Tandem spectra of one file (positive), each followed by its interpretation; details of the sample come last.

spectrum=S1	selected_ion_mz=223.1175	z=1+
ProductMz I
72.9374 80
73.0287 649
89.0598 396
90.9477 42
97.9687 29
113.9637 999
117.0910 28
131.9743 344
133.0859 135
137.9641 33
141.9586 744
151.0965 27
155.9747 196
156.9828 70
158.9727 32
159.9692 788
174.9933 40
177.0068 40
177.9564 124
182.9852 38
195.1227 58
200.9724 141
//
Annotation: Ion formula C9H19O6+; adduct and structure open. Some main peaks are unassigned, so the spectrum may be mixed. RT 625 s.

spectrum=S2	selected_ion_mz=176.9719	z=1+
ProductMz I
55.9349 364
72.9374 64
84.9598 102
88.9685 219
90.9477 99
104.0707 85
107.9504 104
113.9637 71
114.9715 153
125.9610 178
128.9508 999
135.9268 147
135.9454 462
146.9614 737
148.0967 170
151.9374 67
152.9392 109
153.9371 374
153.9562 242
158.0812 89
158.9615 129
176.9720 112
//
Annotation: Likely inorganic or metal-containing ion. RT 625 s.

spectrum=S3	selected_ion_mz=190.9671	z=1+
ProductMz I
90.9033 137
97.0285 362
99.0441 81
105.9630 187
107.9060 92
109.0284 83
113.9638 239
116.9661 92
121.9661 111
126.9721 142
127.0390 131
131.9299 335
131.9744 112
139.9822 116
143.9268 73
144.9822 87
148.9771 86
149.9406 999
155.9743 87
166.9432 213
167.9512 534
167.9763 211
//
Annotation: Likely inorganic or metal-containing ion. RT 624 s.

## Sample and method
Acquired on: Q Exactive
Study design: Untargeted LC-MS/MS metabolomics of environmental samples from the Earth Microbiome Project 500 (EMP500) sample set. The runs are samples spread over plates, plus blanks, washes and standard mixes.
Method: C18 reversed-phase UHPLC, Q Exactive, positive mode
Run type: blank
Dataset: EMP 500 Metabolomics
